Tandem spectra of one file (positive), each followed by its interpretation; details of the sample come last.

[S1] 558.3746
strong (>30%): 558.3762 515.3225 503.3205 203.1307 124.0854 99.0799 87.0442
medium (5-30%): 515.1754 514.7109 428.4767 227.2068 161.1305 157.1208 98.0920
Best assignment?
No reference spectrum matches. No formula scored well. By mass alone: 87.0442 C4H7O2+. RT = 546 s

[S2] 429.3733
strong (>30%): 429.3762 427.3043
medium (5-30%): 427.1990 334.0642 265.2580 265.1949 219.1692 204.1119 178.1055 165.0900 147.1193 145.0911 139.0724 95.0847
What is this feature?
Ion formula probably C29H49O2+. Much of the strong signal is not assigned to this ion. RT = 546 s

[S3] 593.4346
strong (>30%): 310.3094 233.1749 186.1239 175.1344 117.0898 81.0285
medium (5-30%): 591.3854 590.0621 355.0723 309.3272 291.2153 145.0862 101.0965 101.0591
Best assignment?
A weak lead: HexCer 24:1;O3, C30H57NO9, [M+NH4]+. This scan alone may not settle the call. (p = 0.51). RT = 549 s.
Peak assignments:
- m/z 310.3094 C20H40NO+
- m/z 309.3272 C20H41N2+
- m/z 291.2153 C15H31O5+
- m/z 233.1749 C12H25O4+
- m/z 175.1344 C12H17N+•
- m/z 145.0862 C7H13O3+
- m/z 117.0898 C6H13O2+
- m/z 101.0965 C6H13O+
- m/z 101.0591 C5H9O2+

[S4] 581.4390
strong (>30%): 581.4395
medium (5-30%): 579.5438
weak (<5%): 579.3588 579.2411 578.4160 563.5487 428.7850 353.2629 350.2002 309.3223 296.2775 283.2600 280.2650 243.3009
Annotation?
Ion formula probably C32H62NaO7+. This scan alone may not settle the call. RT = 552 s

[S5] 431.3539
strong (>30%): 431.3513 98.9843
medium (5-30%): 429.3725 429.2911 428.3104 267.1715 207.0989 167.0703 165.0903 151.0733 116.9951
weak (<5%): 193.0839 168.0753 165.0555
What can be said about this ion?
Ion formula probably C28H47O3+. This scan alone may not settle the call. Much of the strong signal is not assigned to this ion. RT = 553 s

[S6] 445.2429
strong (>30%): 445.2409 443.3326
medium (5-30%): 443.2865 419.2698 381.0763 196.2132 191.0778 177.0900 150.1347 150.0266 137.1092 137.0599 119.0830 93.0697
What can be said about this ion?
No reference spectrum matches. No formula scored well. By mass alone: 93.0697 C7H9+. RT = 556 s

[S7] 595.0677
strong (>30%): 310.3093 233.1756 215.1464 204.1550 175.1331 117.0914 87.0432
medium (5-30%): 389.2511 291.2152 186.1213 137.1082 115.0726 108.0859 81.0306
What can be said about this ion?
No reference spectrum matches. No formula scored well. By mass alone: 117.0914 C6H13O2+, 87.0432 C4H7O2+. RT = 557 s

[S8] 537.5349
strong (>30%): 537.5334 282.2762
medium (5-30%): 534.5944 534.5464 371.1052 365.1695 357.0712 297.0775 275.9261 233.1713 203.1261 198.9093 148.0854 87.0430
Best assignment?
Ion formula probably C34H69N2O2+. Much of the strong signal is not assigned to this ion. RT = 558 s

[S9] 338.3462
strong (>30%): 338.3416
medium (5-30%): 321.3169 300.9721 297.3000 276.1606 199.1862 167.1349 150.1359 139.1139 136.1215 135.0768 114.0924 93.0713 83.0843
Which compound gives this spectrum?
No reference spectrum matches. No formula scored well. By mass alone: 83.0843 C6H11+. RT = 561 s

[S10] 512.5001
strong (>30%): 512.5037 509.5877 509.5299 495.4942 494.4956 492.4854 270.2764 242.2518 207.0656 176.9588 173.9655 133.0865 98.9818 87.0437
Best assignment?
Composition C32H66NO3+; not identified further. This scan alone may not settle the call. Much of the strong signal is not assigned to this ion. RT = 562 s

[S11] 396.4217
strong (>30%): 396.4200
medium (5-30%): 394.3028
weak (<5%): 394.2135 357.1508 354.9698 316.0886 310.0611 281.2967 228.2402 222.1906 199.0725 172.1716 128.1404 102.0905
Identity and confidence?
Ion formula probably C26H54NO+. This scan alone may not settle the call. RT = 563 s

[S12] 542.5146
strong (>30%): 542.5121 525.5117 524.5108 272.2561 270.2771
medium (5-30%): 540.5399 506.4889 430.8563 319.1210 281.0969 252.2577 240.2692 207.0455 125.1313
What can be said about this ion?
Composition C33H68NO4+; not identified further. Likely class: Sphingolipids. (p = 0.96). RT = 563 s.
Peak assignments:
- m/z 542.5121 C33H68NO4+ (precursor)
- m/z 506.4889 C33H64NO2+ (2 H2O lost)
- m/z 272.2561 C16H34NO2+
- m/z 270.2771 C17H36NO+
- m/z 240.2692 C16H34N+
- m/z 125.1313 C9H17+

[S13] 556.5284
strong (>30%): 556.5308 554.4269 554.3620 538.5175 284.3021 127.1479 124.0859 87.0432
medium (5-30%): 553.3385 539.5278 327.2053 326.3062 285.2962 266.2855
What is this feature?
Ion formula probably C34H70NO4+. Much of the strong signal is not assigned to this ion. RT = 566 s

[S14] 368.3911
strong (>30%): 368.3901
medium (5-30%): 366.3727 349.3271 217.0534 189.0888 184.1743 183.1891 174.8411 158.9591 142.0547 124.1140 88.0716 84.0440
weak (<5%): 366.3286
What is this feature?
Ion formula probably C24H50NO+. This scan alone may not settle the call. RT = 571 s

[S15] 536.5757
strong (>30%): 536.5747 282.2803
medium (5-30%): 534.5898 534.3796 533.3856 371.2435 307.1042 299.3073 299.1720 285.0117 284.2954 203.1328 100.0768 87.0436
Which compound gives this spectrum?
Ion formula probably C36H74NO+. RT = 571 s

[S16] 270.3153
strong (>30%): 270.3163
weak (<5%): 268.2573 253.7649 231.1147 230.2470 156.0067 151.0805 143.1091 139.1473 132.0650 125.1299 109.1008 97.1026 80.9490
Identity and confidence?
Ion formula probably C18H40N+. RT = 573 s

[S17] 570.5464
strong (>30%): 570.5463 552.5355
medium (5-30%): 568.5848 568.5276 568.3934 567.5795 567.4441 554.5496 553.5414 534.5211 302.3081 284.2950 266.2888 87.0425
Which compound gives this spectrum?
A weak lead: Cer 35:0;O3, C35H71NO4, [M+H]+. RT = 579 s

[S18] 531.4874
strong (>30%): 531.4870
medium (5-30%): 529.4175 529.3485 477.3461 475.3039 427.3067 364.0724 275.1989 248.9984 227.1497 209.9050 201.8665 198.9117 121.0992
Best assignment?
Ion formula probably C32H64N2NaO2+. Another ion of the same compound would help confirm this. RT = 580 s

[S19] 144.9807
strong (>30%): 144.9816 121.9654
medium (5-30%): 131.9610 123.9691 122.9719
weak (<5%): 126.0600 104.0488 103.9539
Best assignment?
Likely inorganic or metal-containing ion. (p = 0.80). RT = 584 s

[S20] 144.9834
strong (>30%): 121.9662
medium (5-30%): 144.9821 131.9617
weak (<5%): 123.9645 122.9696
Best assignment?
Likely inorganic or metal-containing ion. (p = 0.80). RT = 591 s

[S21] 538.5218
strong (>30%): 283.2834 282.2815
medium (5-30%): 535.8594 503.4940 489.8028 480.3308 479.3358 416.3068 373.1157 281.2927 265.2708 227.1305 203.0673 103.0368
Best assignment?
Composition C34H68NO3+; not identified further. This scan alone may not settle the call. RT = 594 s

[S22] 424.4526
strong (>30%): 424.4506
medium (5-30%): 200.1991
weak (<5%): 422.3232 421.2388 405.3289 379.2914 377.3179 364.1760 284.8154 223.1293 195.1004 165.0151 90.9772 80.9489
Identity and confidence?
Ion formula probably C28H58NO+. This scan alone may not settle the call. RT = 599 s

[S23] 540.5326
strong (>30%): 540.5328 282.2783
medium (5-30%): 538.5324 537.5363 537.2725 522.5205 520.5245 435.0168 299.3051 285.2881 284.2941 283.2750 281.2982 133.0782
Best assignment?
Ion formula probably C34H70NO3+. (p = 0.58). RT = 604 s.
Peak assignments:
- m/z 540.5328 C34H70NO3+ (precursor)
- m/z 522.5205 C34H68NO2+ (H2O lost)
- m/z 284.2941 C18H38NO+
- m/z 282.2783 C18H36NO+

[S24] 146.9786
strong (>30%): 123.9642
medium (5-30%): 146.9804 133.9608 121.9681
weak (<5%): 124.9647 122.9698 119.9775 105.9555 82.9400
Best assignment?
Likely inorganic or metal-containing ion. (p = 0.80). RT = 605 s

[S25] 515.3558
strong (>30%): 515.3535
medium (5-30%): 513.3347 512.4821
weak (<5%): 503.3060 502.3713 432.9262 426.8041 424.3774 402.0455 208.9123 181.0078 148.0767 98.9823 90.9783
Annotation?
Ion formula probably C28H51O8+. This scan alone may not settle the call. RT = 613 s

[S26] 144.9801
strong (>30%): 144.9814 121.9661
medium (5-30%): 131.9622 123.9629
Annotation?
Likely inorganic or metal-containing ion. (p = 0.80). RT = 617 s

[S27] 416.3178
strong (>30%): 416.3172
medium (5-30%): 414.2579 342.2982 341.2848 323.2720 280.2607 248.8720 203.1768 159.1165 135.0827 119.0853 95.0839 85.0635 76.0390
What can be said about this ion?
Ion formula probably C26H42NO3+. RT = 624 s

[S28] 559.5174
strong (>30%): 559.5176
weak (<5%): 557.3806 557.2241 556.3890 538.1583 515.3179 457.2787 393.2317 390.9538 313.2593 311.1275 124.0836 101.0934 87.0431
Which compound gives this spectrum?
Ion formula probably C34H68N2NaO2+. Another ion of the same compound would help confirm this. RT = 625 s

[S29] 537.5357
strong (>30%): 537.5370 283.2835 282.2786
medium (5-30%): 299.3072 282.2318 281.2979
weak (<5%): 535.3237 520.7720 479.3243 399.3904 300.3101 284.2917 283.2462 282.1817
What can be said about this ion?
Likely formula C34H68N2O2 ([M+H]+, ion C34H69N2O2+). This scan alone may not settle the call. (p = 0.93). RT = 626 s.
Ranked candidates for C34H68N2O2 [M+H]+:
- N-[2-(hexadecanoylamino)ethyl]hexadecanamide, CCCCCCCCCCCCCCCC(=O)NCCNC(=O)CCCCCCCCCCCCCCC (0.45)
- none of these (0.55)
Peak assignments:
- m/z 537.5370 C34H69N2O2+ (precursor)
- m/z 282.2786 C18H36NO+

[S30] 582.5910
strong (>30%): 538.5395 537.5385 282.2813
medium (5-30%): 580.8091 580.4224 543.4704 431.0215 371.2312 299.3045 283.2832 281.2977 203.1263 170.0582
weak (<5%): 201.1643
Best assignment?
Ion formula probably C36H76N3O2+. This scan alone may not settle the call. RT = 628 s

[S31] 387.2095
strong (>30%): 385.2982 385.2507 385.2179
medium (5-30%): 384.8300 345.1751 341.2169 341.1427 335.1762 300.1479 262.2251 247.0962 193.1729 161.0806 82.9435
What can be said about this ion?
Ion formula probably C22H31N2O2S+. This scan alone may not settle the call. RT = 628 s

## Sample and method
Species: Homo sapiens
Mass spectrometer: maXis
Study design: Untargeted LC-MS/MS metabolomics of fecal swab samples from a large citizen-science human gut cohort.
Clinical group: unhealthy (not otherwise specified)
Extract: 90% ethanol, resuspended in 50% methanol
Material: feces
Data set: AmericanGut3K dataset
Keywords: Fecal
MassIVE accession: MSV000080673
